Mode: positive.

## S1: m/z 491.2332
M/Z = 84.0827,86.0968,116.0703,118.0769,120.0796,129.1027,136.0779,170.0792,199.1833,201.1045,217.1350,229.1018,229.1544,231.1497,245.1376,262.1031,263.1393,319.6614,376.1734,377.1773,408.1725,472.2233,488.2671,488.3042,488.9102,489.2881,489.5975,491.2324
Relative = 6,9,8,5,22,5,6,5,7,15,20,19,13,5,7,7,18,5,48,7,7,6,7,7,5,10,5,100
ion = -,C5H12N+,C5H10NO2+,C9H10+•,-,C6H13N2O+,-,C6H10N4O2+•,-,C9H17N2OS+,-,C18H13+,C11H21N2O3+,C14H19N2O+,C12H21O5+,C15H18O2S+•,C14H19N2O3+,-,C18H24N4O5+•,-,C23H26N3O2S+ (CH9NO3 lost),-,-,-,-,-,-,C24H35N4O5S+ precursor
Annotation: Ion formula probably C24H35N4O5S+. (p = 0.61). Eluted at 208 s.

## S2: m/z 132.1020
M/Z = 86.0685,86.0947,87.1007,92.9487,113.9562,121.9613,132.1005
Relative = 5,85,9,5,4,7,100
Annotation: Ion formula C6H14NO2+; adduct and structure open. This scan alone may not settle the call. Eluted at 208 s.

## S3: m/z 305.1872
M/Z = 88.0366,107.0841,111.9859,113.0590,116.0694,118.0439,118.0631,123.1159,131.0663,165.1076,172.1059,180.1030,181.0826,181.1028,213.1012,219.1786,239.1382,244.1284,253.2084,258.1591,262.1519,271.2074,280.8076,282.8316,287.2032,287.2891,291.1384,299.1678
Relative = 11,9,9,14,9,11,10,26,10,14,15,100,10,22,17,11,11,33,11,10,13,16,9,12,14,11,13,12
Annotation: Ion formula probably C17H25N2O3+. This scan alone may not settle the call. Much of the strong signal is not assigned to this ion. Eluted at 205 s.

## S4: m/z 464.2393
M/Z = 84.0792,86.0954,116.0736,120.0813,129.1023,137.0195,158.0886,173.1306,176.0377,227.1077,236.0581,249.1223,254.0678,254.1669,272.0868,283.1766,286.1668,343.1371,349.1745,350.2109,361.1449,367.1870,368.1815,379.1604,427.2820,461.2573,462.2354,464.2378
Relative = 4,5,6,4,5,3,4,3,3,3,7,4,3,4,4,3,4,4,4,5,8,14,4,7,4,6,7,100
ion = -,C5H12N+,-,C8H10N+,C6H13N2O+,C2H5N2O5+,-,-,-,C15H15O2+,C14H8N2O2+•,C13H17N2O3+,-,C18H22O+•,C10H14N3O6+,C16H24N2NaO+,-,C14H21N3O7+•,-,-,-,C18H27N2O6+ (C3H8NNaO lost),-,C17H26NNaO7+•,-,-,-,C21H35N3NaO7+ precursor
Annotation: [M+Na]+ of C21H35N3O7; a weak lead is COC(=O)CCC(=O)NC(CC(C)C)C(=O)NC(C(=O)N1CCCC1C(=O)O)C(C)C or something close to it. Likely class: Carboxylic acids and derivatives. This ion alone may not settle the call. (p = 0.51). Eluted at 205 s.

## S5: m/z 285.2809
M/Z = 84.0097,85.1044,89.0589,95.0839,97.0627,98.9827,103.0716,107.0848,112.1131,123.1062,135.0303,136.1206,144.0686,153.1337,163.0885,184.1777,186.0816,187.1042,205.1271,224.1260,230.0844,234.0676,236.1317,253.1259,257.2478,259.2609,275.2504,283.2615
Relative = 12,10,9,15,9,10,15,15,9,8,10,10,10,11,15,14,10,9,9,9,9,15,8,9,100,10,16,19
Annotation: Ion formula probably C18H37O2+. This scan alone may not settle the call. Eluted at 209 s.

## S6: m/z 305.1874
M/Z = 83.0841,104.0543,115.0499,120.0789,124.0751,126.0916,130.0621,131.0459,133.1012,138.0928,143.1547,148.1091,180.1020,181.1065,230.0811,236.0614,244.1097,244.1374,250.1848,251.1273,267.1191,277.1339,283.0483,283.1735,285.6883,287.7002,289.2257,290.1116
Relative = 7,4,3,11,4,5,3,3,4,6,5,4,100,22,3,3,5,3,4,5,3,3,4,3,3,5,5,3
ion = -,-,-,-,C7H10NO+,C7H12NO+,-,-,C10H13+,-,C8H19N2+,-,C10H14NO2+,-,-,-,-,-,-,-,-,-,-,-,-,-,-,-
Annotation: C17H25N2O3+; most likely C17H24N2O3 as [M+H]+. No structure assigned. This scan alone may not settle the call. (p = 0.80). Eluted at 202 s.

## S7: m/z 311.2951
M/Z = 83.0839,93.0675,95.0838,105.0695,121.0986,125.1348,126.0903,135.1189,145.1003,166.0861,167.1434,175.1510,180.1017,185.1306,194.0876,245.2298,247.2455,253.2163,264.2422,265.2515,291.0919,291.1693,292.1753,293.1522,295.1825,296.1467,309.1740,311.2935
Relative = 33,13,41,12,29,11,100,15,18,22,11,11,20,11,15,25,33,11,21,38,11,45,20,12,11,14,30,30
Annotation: Ion formula probably C20H39O2+. Much of the strong signal is not assigned to this ion. Eluted at 202 s.

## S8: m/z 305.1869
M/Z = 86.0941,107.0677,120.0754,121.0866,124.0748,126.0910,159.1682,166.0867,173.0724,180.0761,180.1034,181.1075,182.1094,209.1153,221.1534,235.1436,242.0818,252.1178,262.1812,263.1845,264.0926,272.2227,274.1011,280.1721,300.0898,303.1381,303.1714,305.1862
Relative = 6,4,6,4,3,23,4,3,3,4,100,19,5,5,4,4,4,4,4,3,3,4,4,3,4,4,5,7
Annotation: Ion formula probably C17H25N2O3+. Eluted at 201 s.

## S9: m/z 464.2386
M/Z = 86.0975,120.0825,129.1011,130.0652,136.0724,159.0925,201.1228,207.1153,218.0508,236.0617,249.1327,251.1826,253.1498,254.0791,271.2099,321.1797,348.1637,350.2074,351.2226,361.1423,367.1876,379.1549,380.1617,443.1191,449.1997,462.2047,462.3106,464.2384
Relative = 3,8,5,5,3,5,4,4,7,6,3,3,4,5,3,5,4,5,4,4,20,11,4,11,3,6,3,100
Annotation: Ion formula C21H35N3NaO7+; adduct and structure open. This ion alone may not settle the call. Eluted at 204 s.

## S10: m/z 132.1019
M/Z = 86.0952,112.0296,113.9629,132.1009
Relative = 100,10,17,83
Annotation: Ion formula C6H14NO2+; adduct and structure open. Eluted at 209 s.

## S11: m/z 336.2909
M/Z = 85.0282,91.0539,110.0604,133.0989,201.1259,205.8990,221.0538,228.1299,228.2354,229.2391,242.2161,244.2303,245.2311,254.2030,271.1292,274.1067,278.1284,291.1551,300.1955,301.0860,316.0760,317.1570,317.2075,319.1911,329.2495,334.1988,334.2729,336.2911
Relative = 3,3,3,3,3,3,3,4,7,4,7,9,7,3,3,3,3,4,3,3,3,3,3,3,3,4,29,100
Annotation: Ion formula C21H38NO2+; adduct and structure open. Eluted at 209 s.

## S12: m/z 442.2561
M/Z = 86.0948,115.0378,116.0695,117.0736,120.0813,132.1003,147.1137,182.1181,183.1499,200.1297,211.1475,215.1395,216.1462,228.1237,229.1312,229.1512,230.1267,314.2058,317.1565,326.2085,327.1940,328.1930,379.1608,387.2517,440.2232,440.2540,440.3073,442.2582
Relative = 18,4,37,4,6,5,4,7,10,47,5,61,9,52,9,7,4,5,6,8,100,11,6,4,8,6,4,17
ion = -,-,-,-,C8H10N+,-,-,C10H16NO2+,C10H19N2O+,-,C16H19+,C10H19N2O3+,-,C11H18NO4+,-,-,-,C15H28N3O4+,-,-,C19H25N3O2+•,-,-,-,-,-,-,C21H36N3O7+ precursor
Annotation: [M+H]+ of C21H35N3O7; a weak lead is COC(=O)CCC(=O)NC(CC(C)C)C(=O)NC(C(=O)N1CCCC1C(=O)O)C(C)C or something close to it. (p = 0.52). Eluted at 203 s.
Candidates for C21H35N3O7 [M+H]+, with the chance of each: COC(=O)CCC(=O)NC(CC(C)C)C(=O)NC(C(=O)N1CCCC1C(=O)O)C(C)C (0.11); CC(C)CC(NC(=O)CCCC(=O)O)C(=O)NC(C(=O)N1CCCC1C(=O)O)C(C)C (in silico) (0.03); other (0.86)

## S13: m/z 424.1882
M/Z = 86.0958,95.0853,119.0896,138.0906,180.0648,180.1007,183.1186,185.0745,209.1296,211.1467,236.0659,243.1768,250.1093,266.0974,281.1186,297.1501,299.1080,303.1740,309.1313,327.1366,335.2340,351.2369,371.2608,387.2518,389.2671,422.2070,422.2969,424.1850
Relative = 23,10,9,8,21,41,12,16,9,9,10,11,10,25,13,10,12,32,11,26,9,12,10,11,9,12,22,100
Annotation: Small ions: 95.0853 C7H11+, 86.0958 C5H12N+. Commonly read as 86.0958 (leucine or isoleucine immonium), though other structures fit. Eluted at 204 s.

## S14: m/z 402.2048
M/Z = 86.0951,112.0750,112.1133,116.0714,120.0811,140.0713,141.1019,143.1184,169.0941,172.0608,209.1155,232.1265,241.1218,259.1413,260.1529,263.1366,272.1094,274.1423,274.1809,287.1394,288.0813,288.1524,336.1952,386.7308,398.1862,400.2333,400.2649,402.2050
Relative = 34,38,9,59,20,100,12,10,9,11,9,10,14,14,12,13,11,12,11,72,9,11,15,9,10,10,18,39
ion = -,C6H10NO+,-,C5H10NO2+,C8H10N+,C7H10NO2+,C7H13N2O+,C7H15N2O+,-,C7H10NO4+,-,-,C16H17O2+,-,C15H20N2O2+•,-,-,C16H20NO3+,C17H24NO2+,C16H19N2O3+,-,-,-,-,-,-,-,C21H28N3O5+ precursor
Annotation: C21H28N3O5+; most likely C21H27N3O5 as [M+H]+. No structure assigned. This scan alone may not settle the call. (p = 0.71). Eluted at 204 s.

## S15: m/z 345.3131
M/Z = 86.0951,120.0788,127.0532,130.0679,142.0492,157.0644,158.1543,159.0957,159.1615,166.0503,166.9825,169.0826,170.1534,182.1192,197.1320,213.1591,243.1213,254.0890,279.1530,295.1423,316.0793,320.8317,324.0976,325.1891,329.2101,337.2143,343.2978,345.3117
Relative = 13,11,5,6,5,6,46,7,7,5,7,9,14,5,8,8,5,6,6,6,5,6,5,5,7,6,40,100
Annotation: Small ions: 158.1543 C9H20NO+, 142.0492 C6H8NO3+. Eluted at 203 s.

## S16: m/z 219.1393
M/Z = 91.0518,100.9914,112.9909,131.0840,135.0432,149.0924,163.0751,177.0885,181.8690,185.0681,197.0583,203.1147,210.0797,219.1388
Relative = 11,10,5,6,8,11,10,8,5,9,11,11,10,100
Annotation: Ion formula C14H19O2+; adduct and structure open. This scan alone may not settle the call. Eluted at 202 s.

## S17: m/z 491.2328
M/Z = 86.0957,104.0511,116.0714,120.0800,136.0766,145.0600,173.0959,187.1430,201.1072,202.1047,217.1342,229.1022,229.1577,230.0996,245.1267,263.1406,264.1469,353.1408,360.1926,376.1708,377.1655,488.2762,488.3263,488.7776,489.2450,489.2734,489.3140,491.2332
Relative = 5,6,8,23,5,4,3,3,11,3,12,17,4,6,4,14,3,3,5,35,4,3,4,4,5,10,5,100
ion = C5H12N+,-,C5H10NO2+,C8H10N+,C8H10NO+,C5H9N2O3+,C12H13O+,C9H19N2O2+,-,-,C13H17N2O+,C18H13+,C16H21O+,C14H16NS+,-,C17H17N3+•,-,C18H25O5S+,C19H26N3O4+,-,-,-,-,-,-,-,-,C24H35N4O5S+ precursor
Annotation: C24H35N4O5S+; most likely C24H34N4O5S as [M+H]+. No structure assigned. Likely class: Polypeptides. (p = 0.90). Eluted at 207 s.
Candidates for C24H34N4O5S [M+H]+, with the chance of each: CSCCC(N)C(=O)N1CCCC1C(=O)NC(Cc1ccccc1)C(=O)N1CCCC1C(=O)O (in silico) (0.22); other (0.78)

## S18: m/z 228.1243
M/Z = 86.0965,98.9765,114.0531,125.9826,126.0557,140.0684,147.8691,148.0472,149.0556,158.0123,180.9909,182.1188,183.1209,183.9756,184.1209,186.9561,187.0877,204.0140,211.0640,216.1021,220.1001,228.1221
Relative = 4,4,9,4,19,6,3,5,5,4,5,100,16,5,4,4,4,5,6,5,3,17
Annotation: Ion formula C11H18NO4+; adduct and structure open. This scan alone may not settle the call. Eluted at 202 s.

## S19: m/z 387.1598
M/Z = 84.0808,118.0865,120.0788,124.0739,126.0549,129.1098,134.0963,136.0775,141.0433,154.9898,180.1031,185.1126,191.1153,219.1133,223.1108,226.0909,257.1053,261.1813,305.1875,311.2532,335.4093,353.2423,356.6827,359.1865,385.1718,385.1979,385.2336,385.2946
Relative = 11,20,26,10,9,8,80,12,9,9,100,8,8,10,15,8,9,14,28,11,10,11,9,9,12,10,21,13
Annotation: Small ions: 134.0963 C9H12N+, 126.0549 C6H8NO2+, 118.0865 C5H12NO2+, 84.0808 C5H10N+. Eluted at 206 s.

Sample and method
Organism or sample type: Mus musculus
MS platform: maXis
Study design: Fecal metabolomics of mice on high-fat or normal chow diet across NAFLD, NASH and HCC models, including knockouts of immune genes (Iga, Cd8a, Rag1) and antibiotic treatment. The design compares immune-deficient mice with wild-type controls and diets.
Health: obese no IgA
Material: feces
Genotype: Iga knockout
Time: 6 months
Strain: C57Bl/6
Treatment: high-fat diet
Extract: ethanol-water (9:1)
Antibiotics: none
Method: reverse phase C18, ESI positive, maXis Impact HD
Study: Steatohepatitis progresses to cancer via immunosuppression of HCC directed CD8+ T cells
